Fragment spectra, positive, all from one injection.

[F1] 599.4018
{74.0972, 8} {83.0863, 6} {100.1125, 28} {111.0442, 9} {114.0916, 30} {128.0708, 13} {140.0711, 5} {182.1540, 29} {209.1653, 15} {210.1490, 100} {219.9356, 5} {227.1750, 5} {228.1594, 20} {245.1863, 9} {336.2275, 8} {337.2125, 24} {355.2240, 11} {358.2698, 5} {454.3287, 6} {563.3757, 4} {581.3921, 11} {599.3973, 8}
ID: Tentatively O=C(O)CCCCCNC(=O)CCCCCNC(=O)CCCCCNC(=O)CCCCCNC(=O)CCCCC(=O)O or a related isomer (C30H54N4O8, [M+H]+). Likely class: Fatty Acyls. Confidence 0.52. RT 4.8 min.
Peaks: 599.3973: precursor; 581.3921: C30H53N4O7+; 454.3287: C24H44N3O5+; 355.2240: C18H31N2O5+; 337.2125: C18H29N2O4+; 245.1863: C12H25N2O3+; 228.1594: C12H22NO3+; 210.1490: C12H20NO2+; 209.1653: C12H21N2O+; 182.1540: C11H20NO+; 140.0711: C7H10NO2+; 128.0708: C6H10NO2+; 114.0916: C6H12NO+; 111.0442: C6H7O2+; 100.1125: C6H14N+; 83.0863: C6H11+; 74.0972: C4H12N+
Possible structures for C30H54N4O8 [M+H]+ (probability): O=C(O)CCCCCNC(=O)CCCCCNC(=O)CCCCCNC(=O)CCCCCNC(=O)CCCCC(=O)O 13%; none of these 87%

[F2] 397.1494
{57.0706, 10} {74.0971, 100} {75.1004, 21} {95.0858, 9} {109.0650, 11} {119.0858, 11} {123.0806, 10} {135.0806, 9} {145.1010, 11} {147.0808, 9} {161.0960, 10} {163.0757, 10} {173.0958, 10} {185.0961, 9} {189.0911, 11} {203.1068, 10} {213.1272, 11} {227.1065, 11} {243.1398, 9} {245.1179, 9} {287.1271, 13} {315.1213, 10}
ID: Ion formula probably C19H25O9+. Much of the strong signal is not assigned to this ion. RT 4.9 min.

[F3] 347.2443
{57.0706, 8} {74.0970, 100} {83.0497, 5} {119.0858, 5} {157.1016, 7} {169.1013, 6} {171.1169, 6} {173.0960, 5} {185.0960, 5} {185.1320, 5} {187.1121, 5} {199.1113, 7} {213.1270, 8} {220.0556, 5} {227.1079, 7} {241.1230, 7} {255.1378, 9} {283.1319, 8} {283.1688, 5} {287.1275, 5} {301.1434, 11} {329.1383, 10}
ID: Candidate ion formulas, none certain: C19H31N4O2+ 0.21. Low-mass fragments fit 171.1169 C13H15+, 169.1013 C13H13+, 157.1016 C12H13+, 119.0858 C9H11+, 74.0970 C4H12N+. RT 4.9 min.

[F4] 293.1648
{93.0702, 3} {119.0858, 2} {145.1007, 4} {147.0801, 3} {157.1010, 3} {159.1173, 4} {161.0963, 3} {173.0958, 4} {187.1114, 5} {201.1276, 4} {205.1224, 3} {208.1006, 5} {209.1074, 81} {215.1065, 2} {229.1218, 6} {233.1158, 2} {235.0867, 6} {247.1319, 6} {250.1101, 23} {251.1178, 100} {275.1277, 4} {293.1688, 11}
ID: Ion formula probably C19H21N2O+. Confidence 0.90. RT 4.9 min.
Peaks: 293.1688: precursor; 251.1178: C16H15N2O+; 250.1101: C16H14N2O+•; 235.0867: C15H11N2O+; 209.1074: C14H13N2+; 201.1276: C14H17O+; 187.1114: C13H15O+; 173.0958: C12H13O+; 159.1173: C12H15+; 145.1007: C11H13+

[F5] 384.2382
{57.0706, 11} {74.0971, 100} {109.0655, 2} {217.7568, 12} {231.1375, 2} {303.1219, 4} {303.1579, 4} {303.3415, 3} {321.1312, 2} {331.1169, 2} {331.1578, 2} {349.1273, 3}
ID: Ion formula probably C20H34NO6+. The call may need more than this one scan. Confidence 0.53. RT 4.9 min.
Peaks: 57.0706: C4H9+

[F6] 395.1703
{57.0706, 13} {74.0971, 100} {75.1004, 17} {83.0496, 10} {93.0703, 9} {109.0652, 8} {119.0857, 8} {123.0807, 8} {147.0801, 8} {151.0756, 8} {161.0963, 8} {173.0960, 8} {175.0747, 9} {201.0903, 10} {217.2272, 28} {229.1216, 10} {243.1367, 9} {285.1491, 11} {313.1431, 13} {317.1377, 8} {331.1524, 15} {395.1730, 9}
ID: Likely formula C20H26O8 ([M+H]+, ion C20H27O8+). Much of the strong signal is not assigned to this ion. RT 4.9 min.

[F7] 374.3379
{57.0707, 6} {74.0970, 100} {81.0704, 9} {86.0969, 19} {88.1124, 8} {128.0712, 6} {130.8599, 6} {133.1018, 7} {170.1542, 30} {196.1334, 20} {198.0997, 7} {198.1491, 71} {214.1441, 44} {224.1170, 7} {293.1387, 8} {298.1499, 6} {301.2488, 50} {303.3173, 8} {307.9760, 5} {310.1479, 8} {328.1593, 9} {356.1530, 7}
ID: Candidate ion formulas, none certain: C20H44N3O3+ 0.22. Low-mass fragments fit 170.1542 C10H20NO+, 133.1018 C10H13+, 128.0712 C6H10NO2+, 88.1124 C5H14N+, 86.0969 C5H12N+, 81.0704 C6H9+, 74.0970 C4H12N+. RT 4.9 min.

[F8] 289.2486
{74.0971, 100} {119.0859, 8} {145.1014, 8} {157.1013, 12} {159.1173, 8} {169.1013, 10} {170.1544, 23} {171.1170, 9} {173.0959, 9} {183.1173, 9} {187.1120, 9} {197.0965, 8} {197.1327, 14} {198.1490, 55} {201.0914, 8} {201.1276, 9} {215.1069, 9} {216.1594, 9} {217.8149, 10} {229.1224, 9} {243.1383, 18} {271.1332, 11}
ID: Ion formula probably C15H33N2O3+. Confidence 0.64. RT 4.9 min.
Peaks: 216.1594: C11H22NO3+; 170.1544: C10H20NO+; 157.1013: C12H13+; 145.1014: C11H13+; 119.0859: C9H11+; 74.0971: C4H12N+

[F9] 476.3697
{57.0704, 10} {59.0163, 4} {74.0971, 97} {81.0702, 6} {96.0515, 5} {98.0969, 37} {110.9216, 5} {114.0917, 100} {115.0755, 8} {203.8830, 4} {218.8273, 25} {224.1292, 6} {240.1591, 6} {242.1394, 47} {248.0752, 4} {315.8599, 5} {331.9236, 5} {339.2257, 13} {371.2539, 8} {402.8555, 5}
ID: Candidate ion formulas, none certain: C24H50N3O6+ 0.49. Low-mass fragments fit 115.0755 C6H11O2+, 114.0917 C6H12NO+, 98.0969 C6H12N+, 81.0702 C6H9+, 74.0971 C4H12N+, 57.0704 C4H9+. RT 5.0 min.

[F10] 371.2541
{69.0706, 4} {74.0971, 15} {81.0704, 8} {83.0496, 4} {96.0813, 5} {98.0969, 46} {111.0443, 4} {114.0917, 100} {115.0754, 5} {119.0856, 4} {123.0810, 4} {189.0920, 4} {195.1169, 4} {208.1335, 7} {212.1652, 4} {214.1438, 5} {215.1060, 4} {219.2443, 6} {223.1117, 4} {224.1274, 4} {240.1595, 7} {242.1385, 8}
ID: Likely formula C19H34N2O5 ([M+H]+, ion C19H35N2O5+). Confidence 0.72. RT 5.0 min.
Peaks: 242.1385: C12H20NO4+; 240.1595: C13H22NO3+; 214.1438: C11H20NO3+; 212.1652: C12H22NO2+; 208.1335: C12H18NO2+; 195.1169: C15H15+; 115.0754: C6H11O2+; 114.0917: C6H12NO+; 111.0443: C6H7O2+; 98.0969: C6H12N+; 96.0813: C6H10N+; 83.0496: C5H7O+; 81.0704: C6H9+; 74.0971: C4H12N+

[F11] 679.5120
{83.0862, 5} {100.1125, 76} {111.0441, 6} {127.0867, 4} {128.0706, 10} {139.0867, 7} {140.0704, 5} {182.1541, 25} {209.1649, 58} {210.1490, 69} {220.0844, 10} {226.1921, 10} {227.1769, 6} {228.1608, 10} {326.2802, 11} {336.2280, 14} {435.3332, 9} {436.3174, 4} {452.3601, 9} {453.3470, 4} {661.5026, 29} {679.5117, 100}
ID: Tentatively O=C1CCCCC(=O)NCCCCCCNC(=O)CCCCC(=O)NCCCCCCNC(=O)CCCCC(=O)NCCCCCCN1 or a related isomer (C36H66N6O6, [M+H]+). Likely class: Lactams. Confidence 0.51. RT 5.0 min.
Peaks: 679.5117: precursor; 661.5026: C36H65N6O5+; 452.3601: C24H46N5O3+; 436.3174: C24H42N3O4+; 435.3332: C24H43N4O3+; 336.2280: C16H28N6O2+•; 326.2802: C18H36N3O2+; 228.1608: C12H22NO3+; 227.1769: C12H23N2O2+; 226.1921: C12H24N3O+; 220.0844: C9H10N5O2+; 210.1490: C12H20NO2+; 209.1649: C12H21N2O+; 182.1541: C11H20NO+; 140.0704: C7H10NO2+; 139.0867: C7H11N2O+; 128.0706: C6H10NO2+; 127.0867: C6H11N2O+; 111.0441: C6H7O2+; 100.1125: C6H14N+; 83.0862: C6H11+
Possible structures for C36H66N6O6 [M+H]+ (probability): O=C1CCCCC(=O)NCCCCCCNC(=O)CCCCC(=O)NCCCCCCNC(=O)CCCCC(=O)NCCCCCCN1 35%; none of these 65%

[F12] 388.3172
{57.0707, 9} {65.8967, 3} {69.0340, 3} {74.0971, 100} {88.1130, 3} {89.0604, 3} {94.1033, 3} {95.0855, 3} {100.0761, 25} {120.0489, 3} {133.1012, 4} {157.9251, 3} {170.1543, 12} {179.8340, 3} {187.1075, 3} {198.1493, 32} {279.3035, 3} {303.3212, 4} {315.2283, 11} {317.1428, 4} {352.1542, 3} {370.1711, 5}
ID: Ion formula probably C20H42N3O4+. Confidence 0.54. RT 5.0 min.
Peaks: 315.2283: C16H31N2O4+; 198.1493: C11H20NO2+; 170.1543: C10H20NO+; 100.0761: C5H10NO+; 74.0971: C4H12N+; 57.0707: C4H9+

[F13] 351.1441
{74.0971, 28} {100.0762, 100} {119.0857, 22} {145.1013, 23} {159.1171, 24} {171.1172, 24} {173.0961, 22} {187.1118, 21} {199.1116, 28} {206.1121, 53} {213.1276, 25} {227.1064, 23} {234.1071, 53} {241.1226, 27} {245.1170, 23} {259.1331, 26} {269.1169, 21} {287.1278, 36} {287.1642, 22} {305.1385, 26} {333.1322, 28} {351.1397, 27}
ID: Likely formula C18H22O7 ([M+H]+, ion C18H23O7+). Confidence 0.94. RT 5.0 min.
Peaks: 305.1385: C17H21O5+; 287.1278: C17H19O4+; 259.1331: C16H19O3+; 245.1170: C15H17O3+; 241.1226: C16H17O2+; 227.1064: C15H15O2+; 213.1276: C15H17O+; 199.1116: C14H15O+; 187.1118: C13H15O+; 173.0961: C12H13O+; 171.1172: C13H15+; 159.1171: C12H15+; 145.1013: C11H13+; 119.0857: C9H11+

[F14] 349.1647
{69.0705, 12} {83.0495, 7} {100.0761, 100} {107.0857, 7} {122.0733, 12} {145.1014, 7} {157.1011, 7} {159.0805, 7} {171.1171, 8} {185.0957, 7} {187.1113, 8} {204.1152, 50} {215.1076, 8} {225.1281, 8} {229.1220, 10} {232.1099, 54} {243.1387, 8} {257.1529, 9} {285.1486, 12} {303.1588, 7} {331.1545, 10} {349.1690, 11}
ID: Likely formula C19H24O6 ([M+H]+, ion C19H25O6+). Confidence 0.85. RT 5.0 min.
Peaks: 349.1690: precursor; 331.1545: C19H23O5+; 285.1486: C18H21O3+; 243.1387: C16H19O2+; 232.1099: C14H16O3+•; 229.1220: C15H17O2+; 225.1281: C16H17O+; 215.1076: C14H15O2+; 204.1152: C13H16O2+•; 185.0957: C13H13O+; 171.1171: C13H15+; 159.0805: C11H11O+; 157.1011: C12H13+; 145.1014: C11H13+; 122.0733: C8H10O+•; 107.0857: C8H11+; 83.0495: C5H7O+; 69.0705: C5H9+

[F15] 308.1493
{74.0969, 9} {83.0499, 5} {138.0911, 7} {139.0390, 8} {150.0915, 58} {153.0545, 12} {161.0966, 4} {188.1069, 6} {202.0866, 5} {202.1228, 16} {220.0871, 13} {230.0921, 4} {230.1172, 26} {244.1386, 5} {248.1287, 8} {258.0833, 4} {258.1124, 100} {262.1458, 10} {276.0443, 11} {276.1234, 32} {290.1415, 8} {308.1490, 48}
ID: Likely formula C16H21NO5 ([M+H]+, ion C16H22NO5+). Confidence 0.89. RT 5.0 min.
Peaks: 308.1490: precursor; 276.1234: C15H18NO4+; 258.1124: C15H16NO3+; 248.1287: C14H18NO3+; 230.1172: C14H16NO2+; 202.1228: C13H16NO+; 202.0866: C12H12NO2+; 188.1069: C12H14NO+; 161.0966: C11H13O+; 153.0545: C8H9O3+; 150.0915: C9H12NO+; 139.0390: C7H7O3+; 138.0911: C8H12NO+; 83.0499: C5H7O+; 74.0969: C4H12N+

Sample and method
Source given for the study: environmental samples
Mass spectrometer: Q Exactive
Sample metadata: material: seawater dissolved organic matter (PPL extract); setting: shipboard incubation experiment; method: LC-MS/MS positive mode, Q Exactive
Study: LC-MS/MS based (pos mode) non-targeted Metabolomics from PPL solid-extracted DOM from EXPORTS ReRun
